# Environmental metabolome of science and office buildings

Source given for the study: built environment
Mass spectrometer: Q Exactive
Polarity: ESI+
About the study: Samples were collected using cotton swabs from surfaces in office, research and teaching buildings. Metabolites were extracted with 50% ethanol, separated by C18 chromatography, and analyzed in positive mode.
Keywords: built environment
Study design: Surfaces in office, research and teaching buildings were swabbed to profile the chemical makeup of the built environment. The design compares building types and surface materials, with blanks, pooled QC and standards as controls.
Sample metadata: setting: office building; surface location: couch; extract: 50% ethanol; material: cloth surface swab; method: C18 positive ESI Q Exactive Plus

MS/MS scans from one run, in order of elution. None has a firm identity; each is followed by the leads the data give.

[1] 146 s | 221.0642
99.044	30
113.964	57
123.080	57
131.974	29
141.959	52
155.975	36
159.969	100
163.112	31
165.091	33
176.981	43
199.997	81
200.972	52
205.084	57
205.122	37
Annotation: Fragments with one fitting formula: 123.080 C8H11O+, 99.044 C5H7O2+.

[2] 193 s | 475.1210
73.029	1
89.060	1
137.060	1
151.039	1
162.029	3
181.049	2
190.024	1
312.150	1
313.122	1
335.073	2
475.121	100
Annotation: Tentatively COc1cc(C(=O)OCC2OC(Oc3ccc(O)cc3OC)C(O)C(O)C2O)ccc1O or a related isomer (C21H24O11, [M+Na]+). Class: Tannins.
Candidates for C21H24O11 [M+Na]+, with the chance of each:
- COc1cc(C(=O)OCC2OC(Oc3ccc(O)cc3OC)C(O)C(O)C2O)ccc1O: 0.18
- COc1cc(OC2OC(COC(=O)c3ccc(O)c(OC)c3)C(O)C(O)C2O)ccc1O: 0.05
- something else: 0.77
Peak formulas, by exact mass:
- 475.121 C21H24NaO11+ precursor
- 335.073 C14H16NaO8+
- 190.024 C8H7NaO4+•
- 181.049 C9H9O4+
- 162.029 C7H7NaO3+•
- 151.039 C8H7O3+
- 137.060 C8H9O2+
- 89.060 C4H9O2+
- 73.029 C3H5O2+

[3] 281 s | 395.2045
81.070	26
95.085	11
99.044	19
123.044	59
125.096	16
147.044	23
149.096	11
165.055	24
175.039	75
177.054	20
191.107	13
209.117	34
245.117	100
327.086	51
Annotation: Formula candidates: C21H31O7+ 0.10. Fragments with one fitting formula: 149.096 C10H13O+, 123.044 C7H7O2+, 99.044 C5H7O2+, 95.085 C7H11+, 81.070 C6H9+.

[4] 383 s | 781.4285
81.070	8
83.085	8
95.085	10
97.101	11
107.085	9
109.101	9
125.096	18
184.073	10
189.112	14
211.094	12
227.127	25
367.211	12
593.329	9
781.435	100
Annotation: Fragments with one fitting formula: 109.101 C8H13+, 107.085 C8H11+, 97.101 C7H13+, 95.085 C7H11+, 83.085 C6H11+, 81.070 C6H9+.

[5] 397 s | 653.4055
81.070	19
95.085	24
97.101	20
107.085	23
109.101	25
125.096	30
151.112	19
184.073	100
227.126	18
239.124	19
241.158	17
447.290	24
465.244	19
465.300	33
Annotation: Formula candidates: C40H53N4O4+ 0.21. Fragments with one fitting formula: 151.112 C10H15O+, 109.101 C8H13+, 107.085 C8H11+, 97.101 C7H13+, 95.085 C7H11+, 81.070 C6H9+.

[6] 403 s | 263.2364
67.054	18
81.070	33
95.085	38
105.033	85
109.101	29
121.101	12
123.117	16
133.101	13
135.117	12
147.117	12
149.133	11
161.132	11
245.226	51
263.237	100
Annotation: Composition C18H31O+; not identified further. Class: Fatty Acyls.
Peak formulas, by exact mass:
- 263.237 C18H31O+ precursor
- 245.226 C18H29+
- 161.132 C12H17+
- 149.133 C11H17+
- 147.117 C11H15+
- 135.117 C10H15+
- 133.101 C10H13+
- 123.117 C9H15+
- 109.101 C8H13+
- 95.085 C7H11+
- 81.070 C6H9+
- 67.054 C5H7+

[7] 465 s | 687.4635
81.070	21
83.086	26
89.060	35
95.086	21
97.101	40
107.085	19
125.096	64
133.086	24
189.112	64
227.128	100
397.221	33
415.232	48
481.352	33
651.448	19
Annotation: Ion formula probably C37H67O11+.
Peak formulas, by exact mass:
- 651.448 C37H63O9+
- 481.352 C28H49O6+
- 415.232 C21H35O8+
- 397.221 C21H33O7+
- 227.128 C12H19O4+
- 189.112 C9H17O4+
- 107.085 C8H11+
- 97.101 C7H13+
- 95.086 C7H11+
- 83.086 C6H11+
- 81.070 C6H9+

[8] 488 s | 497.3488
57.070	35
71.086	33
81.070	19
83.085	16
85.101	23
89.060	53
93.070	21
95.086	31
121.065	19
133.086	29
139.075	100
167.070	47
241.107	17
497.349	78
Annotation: Formula candidates: C28H49O7+ 0.25. Fragments with one fitting formula: 133.086 C6H13O3+, 121.065 C8H9O+, 95.086 C7H11+, 93.070 C7H9+, 89.060 C4H9O2+, 85.101 C6H13+, 83.085 C6H11+, 81.070 C6H9+, 71.086 C5H11+, 57.070 C4H9+. Often a marker: 133.086 (polyethylene glycol unit), 89.060 (polyethylene glycol unit); isomers are possible.

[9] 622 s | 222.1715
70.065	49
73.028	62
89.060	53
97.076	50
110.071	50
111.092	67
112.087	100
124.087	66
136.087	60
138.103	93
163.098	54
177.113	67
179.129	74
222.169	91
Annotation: Formula candidates: C11H20N5+ 0.68. If right, neutral C11H19N5, [M+H]+. If C11H20N5+: main product ions: 179.129 C9H15N4+, 163.098 C8H11N4+, 138.103 C7H12N3+, 136.087 C7H10N3+, 124.087 C6H10N3+, 112.087 C5H10N3+, 111.092 C6H11N2+, 110.071 C5H8N3+, 97.076 C5H9N2+, 70.065 C4H8N+. Mass differences fit C2H7N to 177.113, C3H9N to 163.098.

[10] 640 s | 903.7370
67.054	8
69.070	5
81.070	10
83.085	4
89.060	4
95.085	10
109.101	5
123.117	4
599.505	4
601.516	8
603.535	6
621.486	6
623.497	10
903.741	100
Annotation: Ion formula probably C57H100NaO6+.
Peak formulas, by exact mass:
- 903.741 C57H100NaO6+ precursor
- 603.535 C39H71O4+
- 601.516 C37H70NaO4+
- 599.505 C39H67O4+
- 123.117 C9H15+
- 109.101 C8H13+
- 95.085 C7H11+
- 83.085 C6H11+
- 81.070 C6H9+
- 69.070 C5H9+
- 67.054 C5H7+

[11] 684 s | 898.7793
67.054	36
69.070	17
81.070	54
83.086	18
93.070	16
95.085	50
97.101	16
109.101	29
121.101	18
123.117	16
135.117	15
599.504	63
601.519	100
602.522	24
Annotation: Ion formula probably C55H105NNaO6+. This ion alone may not settle the call.
Peak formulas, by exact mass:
- 135.117 C10H15+
- 123.117 C9H15+
- 109.101 C8H13+
- 97.101 C7H13+
- 95.085 C7H11+
- 93.070 C7H9+
- 83.086 C6H11+
- 81.070 C6H9+
- 69.070 C5H9+
- 67.054 C5H7+

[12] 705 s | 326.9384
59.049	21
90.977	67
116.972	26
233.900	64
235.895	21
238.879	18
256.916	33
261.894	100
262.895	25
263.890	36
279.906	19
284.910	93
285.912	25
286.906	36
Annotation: Reads as inorganic or metal-containing ion.

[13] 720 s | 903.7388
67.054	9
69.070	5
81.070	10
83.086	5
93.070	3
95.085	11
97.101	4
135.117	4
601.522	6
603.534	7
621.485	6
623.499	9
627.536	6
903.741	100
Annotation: C57H100NaO6+; most likely C57H100O6 as [M+Na]+. No structure assigned. Class: Glycerolipids.
Peak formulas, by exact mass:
- 903.741 C57H100NaO6+ precursor
- 627.536 C41H71O4+
- 623.499 C39H68NaO4+
- 135.117 C10H15+
- 97.101 C7H13+
- 95.085 C7H11+
- 93.070 C7H9+
- 83.086 C6H11+
- 81.070 C6H9+
- 69.070 C5H9+
- 67.054 C5H7+

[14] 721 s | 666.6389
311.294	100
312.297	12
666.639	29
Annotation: Ion formula probably C42H84NO4+.
Candidates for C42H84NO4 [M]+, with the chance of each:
- dimethylbis[2-(octadecanoyloxy)ethyl]azanium, CCCCCCCCCCCCCCCCCC(=O)OCC[N+](C)(C)CCOC(=O)CCCCCCCCCCCCCCCCC: 0.30
- something else: 0.70
Peak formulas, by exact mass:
- 666.639 C42H84NO4+ precursor
- 311.294 C20H39O2+

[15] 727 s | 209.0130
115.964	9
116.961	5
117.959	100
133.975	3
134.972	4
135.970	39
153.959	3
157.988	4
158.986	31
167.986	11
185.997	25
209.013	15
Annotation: Reads as inorganic or metal-containing ion.
